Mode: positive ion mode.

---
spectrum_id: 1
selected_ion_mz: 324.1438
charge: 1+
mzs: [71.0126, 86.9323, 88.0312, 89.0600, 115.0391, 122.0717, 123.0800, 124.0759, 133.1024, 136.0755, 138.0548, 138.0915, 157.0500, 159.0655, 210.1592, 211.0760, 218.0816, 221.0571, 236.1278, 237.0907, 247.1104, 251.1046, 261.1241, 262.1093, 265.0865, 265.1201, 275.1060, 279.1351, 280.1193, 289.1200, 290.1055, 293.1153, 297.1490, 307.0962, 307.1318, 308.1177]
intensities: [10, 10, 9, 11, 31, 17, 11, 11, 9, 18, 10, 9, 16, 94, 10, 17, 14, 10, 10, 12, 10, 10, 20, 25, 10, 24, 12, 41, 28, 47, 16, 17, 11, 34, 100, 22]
Best ion formula, uncertain: C16H22NO6+. This spectrum alone may not be enough to confirm it. Some main peaks are unassigned, so the spectrum may be mixed. Elutes at 1.3 min.

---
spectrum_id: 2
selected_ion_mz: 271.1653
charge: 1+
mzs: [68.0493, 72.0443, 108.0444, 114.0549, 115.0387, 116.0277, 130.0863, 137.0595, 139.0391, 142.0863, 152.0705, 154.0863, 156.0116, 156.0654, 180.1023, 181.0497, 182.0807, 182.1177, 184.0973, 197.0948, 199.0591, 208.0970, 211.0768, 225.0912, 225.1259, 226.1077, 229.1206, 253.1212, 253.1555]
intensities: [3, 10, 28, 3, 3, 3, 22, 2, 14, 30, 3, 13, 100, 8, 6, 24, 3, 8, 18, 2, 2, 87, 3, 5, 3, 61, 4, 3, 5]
Ion C13H23N2O4+, likely [M+H]+ of C13H22N2O4; structure open. This scan alone may not settle the call. Estimated probability 0.71. Elutes at 1.3 min.
Peaks:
- m/z 253.1555 C13H21N2O3+ (H2O lost)
- m/z 226.1077 C11H16NO4+ (C2H7N lost)
- m/z 208.0970 C11H14NO3+ (C2H9NO lost)
- m/z 184.0973 C9H14NO3+ (C4H9NO lost)
- m/z 182.1177 C10H16NO2+ (C3H7NO2 lost)
- m/z 180.1023 C10H14NO2+ (C3H9NO2 lost)
- m/z 156.0654 C7H10NO3+
- m/z 154.0863 C8H12NO2+
- m/z 142.0863 C7H12NO2+
- m/z 139.0391 C7H7O3+
- m/z 130.0863 C6H12NO2+
- m/z 108.0444 C6H6NO+
- m/z 72.0443 C3H6NO+

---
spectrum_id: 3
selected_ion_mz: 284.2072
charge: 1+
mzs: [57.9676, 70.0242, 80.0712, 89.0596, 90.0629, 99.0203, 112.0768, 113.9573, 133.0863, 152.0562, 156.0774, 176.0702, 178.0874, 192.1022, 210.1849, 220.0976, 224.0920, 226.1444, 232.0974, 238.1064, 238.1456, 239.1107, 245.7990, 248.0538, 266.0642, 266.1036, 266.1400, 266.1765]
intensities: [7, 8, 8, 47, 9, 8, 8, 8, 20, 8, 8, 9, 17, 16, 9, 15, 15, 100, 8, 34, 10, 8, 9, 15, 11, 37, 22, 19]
Composition C12H30NO6+; not identified further. This scan alone may not settle the call. Elutes at 1.3 min.

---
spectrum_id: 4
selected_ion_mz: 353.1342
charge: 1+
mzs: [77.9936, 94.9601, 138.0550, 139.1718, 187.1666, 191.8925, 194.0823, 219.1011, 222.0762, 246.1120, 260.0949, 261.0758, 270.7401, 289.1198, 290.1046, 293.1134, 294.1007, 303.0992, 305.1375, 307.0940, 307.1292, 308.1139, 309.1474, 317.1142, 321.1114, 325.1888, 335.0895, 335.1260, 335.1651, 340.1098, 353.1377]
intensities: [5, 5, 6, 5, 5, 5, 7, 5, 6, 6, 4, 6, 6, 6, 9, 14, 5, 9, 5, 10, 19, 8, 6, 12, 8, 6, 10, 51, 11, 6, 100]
Precursor loses 2 H2O to 317.1142, CH2O2 to 307.1292, C2H4O2 to 293.1134. Small ions: 138.0550 C7H8NO2+. No formula scored well. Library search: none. Elutes at 1.4 min.

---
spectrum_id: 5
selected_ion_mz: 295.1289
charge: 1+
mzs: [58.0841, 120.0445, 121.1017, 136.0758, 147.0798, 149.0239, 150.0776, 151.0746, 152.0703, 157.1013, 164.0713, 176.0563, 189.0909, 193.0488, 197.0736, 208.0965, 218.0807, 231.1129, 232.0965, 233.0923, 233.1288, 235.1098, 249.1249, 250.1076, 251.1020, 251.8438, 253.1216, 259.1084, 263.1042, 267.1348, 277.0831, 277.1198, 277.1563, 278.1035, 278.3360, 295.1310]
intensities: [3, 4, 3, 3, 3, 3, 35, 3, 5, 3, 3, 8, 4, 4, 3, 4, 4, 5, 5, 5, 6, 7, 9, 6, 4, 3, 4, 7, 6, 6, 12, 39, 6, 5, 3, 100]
Precursor loses CO to 267.1348, 2 H2O to 259.1084, CH3NO to 250.1076, CH2O2 + H2O to 231.1129. Small ions: 157.1013 C12H13+, 152.0703 C8H10NO2+, 150.0776 C6H8N5+, 136.0758 C8H10NO+. No formula scored well. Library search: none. Elutes at 1.5 min.

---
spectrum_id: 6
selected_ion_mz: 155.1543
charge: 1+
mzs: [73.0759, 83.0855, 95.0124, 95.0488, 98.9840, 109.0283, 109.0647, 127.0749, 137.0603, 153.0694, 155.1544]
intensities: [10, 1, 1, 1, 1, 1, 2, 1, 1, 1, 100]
Ion C9H19N2+, likely [M+H]+ of C9H18N2; structure open. Estimated probability 0.75. Elutes at 1.5 min.
Chance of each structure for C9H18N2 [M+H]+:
- N'-cyclohexyl-N,N-dimethylmethanimidamide, CN(C)C=NC1CCCCC1 (0.07)
- N'-cyclohexylpropanimidamide, CCC(N)=NC1CCCCC1 (0.03)
- none of these (0.90)
Peaks:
- m/z 155.1544 precursor
- m/z 83.0855 C6H11+ (C3H8N2 lost)
- m/z 73.0759 C3H9N2+ (C6H10 lost)

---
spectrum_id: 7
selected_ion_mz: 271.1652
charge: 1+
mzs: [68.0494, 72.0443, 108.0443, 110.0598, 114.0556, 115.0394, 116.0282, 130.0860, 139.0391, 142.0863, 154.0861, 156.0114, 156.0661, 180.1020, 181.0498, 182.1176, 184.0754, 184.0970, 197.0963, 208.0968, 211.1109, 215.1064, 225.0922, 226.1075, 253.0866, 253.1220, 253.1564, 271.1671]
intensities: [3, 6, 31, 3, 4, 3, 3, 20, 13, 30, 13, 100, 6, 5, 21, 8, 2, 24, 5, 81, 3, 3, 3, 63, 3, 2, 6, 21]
Ion C13H23N2O4+, likely [M+H]+ of C13H22N2O4; structure open. This scan alone may not settle the call. Estimated probability 0.71. Elutes at 1.8 min.
Peaks:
- m/z 271.1671 precursor
- m/z 226.1075 C11H16NO4+ (C2H7N lost)
- m/z 208.0968 C11H14NO3+ (C2H9NO lost)
- m/z 184.0970 C9H14NO3+ (C4H9NO lost)
- m/z 182.1176 C10H16NO2+ (C3H7NO2 lost)
- m/z 180.1020 C10H14NO2+ (C3H9NO2 lost)
- m/z 156.0661 C7H10NO3+
- m/z 154.0861 C8H12NO2+
- m/z 142.0863 C7H12NO2+
- m/z 139.0391 C7H7O3+
- m/z 130.0860 C6H12NO2+
- m/z 108.0443 C6H6NO+
- m/z 72.0443 C3H6NO+

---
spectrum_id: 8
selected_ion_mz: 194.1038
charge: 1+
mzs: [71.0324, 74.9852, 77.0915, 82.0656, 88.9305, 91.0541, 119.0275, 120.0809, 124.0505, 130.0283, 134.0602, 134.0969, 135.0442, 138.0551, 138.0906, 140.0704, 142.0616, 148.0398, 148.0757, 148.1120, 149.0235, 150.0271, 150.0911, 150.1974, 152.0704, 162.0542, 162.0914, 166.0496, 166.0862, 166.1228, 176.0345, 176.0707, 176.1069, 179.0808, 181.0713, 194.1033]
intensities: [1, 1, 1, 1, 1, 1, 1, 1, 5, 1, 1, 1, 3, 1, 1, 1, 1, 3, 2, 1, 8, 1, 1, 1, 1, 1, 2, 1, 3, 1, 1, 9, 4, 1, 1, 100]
Best ion formula, uncertain: C8H12N5O+. Elutes at 1.9 min.

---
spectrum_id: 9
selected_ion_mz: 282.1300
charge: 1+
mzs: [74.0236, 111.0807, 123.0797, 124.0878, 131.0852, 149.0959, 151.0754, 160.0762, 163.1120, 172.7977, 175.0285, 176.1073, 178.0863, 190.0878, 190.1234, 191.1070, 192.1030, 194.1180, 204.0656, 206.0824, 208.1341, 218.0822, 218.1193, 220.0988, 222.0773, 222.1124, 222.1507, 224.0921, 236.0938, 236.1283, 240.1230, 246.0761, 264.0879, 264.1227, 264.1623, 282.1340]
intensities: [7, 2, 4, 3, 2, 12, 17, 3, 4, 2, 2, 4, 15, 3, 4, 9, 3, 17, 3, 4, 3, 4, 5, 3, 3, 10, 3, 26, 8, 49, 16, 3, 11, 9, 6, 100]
Small ions: 74.0236 C2H4NO2+. No formula scored well. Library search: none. Elutes at 1.9 min.

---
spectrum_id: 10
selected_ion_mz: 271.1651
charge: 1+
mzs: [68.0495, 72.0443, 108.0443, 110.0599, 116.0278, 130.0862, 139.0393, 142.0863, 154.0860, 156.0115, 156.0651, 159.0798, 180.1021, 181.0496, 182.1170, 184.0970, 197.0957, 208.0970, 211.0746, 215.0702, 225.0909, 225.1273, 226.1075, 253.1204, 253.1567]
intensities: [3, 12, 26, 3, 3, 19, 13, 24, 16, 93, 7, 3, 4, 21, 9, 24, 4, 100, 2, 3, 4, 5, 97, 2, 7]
Best ion formula, uncertain: C13H23N2O4+. This scan alone may not settle the call. Estimated probability 0.82. Elutes at 2.2 min.
Peaks:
- m/z 226.1075 C11H16NO4+ (C2H7N lost)
- m/z 208.0970 C11H14NO3+ (C2H9NO lost)
- m/z 184.0970 C9H14NO3+ (C4H9NO lost)
- m/z 182.1170 C10H16NO2+ (C3H7NO2 lost)
- m/z 180.1021 C10H14NO2+ (C3H9NO2 lost)
- m/z 156.0651 C7H10NO3+
- m/z 154.0860 C8H12NO2+
- m/z 142.0863 C7H12NO2+
- m/z 139.0393 C7H7O3+
- m/z 130.0862 C6H12NO2+
- m/z 108.0443 C6H6NO+
- m/z 72.0443 C3H6NO+

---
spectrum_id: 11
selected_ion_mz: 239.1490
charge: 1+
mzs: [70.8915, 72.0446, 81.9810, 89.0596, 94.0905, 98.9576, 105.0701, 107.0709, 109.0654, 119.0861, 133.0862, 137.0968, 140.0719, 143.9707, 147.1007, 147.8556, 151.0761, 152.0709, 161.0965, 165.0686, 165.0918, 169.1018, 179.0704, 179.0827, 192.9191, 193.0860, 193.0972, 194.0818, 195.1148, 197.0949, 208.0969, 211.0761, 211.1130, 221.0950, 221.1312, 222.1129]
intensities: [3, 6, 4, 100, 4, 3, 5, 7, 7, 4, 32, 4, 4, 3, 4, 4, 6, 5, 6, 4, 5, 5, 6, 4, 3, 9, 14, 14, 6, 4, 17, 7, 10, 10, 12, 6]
Small ions: 152.0709 C8H10NO2+, 133.0862 C6H13O3+, 89.0596 C4H9O2+, 72.0446 C3H6NO+. Candidate ion formulas, none certain: C10H23O6+, score 0.08. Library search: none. Elutes at 2.2 min.

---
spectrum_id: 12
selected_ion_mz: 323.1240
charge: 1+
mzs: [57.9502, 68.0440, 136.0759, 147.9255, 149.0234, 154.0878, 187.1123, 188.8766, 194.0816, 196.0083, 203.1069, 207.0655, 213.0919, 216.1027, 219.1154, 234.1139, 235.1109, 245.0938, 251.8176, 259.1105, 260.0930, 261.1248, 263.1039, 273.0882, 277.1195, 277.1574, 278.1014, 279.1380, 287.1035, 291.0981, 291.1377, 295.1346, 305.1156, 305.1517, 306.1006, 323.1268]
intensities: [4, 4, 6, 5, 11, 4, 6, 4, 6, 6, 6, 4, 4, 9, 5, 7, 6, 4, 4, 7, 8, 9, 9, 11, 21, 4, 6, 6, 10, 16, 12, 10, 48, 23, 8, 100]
Precursor loses CH4O to 291.0981, 2 H2O to 287.1035, CH2O2 to 277.1195, C2H4O2 to 263.1039. Small ions: 136.0759 C8H10NO+. No formula scored well. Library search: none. Elutes at 2.3 min.

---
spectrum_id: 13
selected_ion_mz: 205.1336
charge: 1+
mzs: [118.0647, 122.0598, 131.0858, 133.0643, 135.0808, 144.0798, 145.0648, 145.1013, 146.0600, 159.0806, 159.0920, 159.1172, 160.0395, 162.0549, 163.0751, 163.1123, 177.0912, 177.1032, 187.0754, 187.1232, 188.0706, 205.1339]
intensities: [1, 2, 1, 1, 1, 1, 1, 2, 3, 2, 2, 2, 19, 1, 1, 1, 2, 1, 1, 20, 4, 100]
Best ion formula, uncertain: C12H17N2O+. Estimated probability 0.63. Elutes at 2.3 min.
Peaks:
- m/z 205.1339 precursor
- m/z 187.1232 C12H15N2+ (H2O lost)
- m/z 177.1032 C10H13N2O+ (C2H4 lost)
- m/z 163.1123 C11H15O+ (CH2N2 lost)
- m/z 159.0920 C10H11N2+ (C2H6O lost)
- m/z 159.0806 C11H11O+ (CH6N2 lost)
- m/z 146.0600 C9H8NO+ (C3H9N lost)
- m/z 145.1013 C11H13+ (CH4N2O lost)
- m/z 145.0648 C10H9O+ (C2H8N2 lost)
- m/z 131.0858 C10H11+ (C2H6N2O lost)
- m/z 122.0598 C7H8NO+ (C5H9N lost)
- m/z 118.0647 C8H8N+ (C4H9NO lost)

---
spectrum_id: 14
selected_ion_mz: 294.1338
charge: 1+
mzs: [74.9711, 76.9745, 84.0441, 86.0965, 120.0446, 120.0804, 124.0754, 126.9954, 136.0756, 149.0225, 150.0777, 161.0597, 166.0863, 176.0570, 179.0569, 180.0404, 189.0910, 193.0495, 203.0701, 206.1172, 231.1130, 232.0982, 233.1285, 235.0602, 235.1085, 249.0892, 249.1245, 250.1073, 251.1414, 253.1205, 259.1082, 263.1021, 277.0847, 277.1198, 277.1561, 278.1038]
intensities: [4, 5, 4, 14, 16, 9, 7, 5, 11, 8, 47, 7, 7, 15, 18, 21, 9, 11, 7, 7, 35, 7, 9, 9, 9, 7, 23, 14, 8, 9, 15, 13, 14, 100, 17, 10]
Small ions: 166.0863 C9H12NO2+, 150.0777 C6H8N5+, 136.0756 C8H10NO+, 124.0754 C7H10NO+, 120.0804 C8H10N+, 86.0965 C5H12N+. No formula scored well. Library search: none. Elutes at 2.6 min.

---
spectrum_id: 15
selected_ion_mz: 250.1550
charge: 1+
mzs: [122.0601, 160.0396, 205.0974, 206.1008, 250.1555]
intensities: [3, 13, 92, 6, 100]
Best ion formula, uncertain: C13H20N3O2+. Estimated probability 0.64. Elutes at 2.7 min.
Peaks:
- m/z 250.1555 precursor
- m/z 205.0974 C11H13N2O2+ (C2H7N lost)

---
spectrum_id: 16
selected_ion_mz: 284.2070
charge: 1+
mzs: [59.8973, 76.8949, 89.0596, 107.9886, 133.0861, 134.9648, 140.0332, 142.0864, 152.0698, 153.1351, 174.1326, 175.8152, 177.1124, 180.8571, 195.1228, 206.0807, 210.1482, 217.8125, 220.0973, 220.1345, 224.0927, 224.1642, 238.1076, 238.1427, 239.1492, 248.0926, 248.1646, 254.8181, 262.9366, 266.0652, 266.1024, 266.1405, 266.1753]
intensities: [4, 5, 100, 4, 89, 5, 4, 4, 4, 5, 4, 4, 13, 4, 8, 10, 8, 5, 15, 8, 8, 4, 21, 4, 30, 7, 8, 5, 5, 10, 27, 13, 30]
Ion C12H30NO6+, likely [M+NH4]+ of C12H26O6; structure open. Estimated probability 0.88. Elutes at 2.8 min.
Chance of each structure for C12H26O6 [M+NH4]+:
- 3,6,9,12,15-Pentaoxaheptadecan-1-ol, CCOCCOCCOCCOCCOCCO (0.41)
- none of these (0.59)
Peaks:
- m/z 239.1492 C10H23O6+ (C2H7N lost)
- m/z 195.1228 C8H19O5+ (C4H11NO lost)
- m/z 133.0861 C6H13O3+
- m/z 89.0596 C4H9O2+

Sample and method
Source given for the study: environmental samples
MS platform: Q Exactive
Preparation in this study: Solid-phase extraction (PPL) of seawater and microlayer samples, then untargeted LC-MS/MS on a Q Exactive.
Extract: solid-phase extraction (PPL)
Material: total organic matter
Setting: seaspray mesocosm
Data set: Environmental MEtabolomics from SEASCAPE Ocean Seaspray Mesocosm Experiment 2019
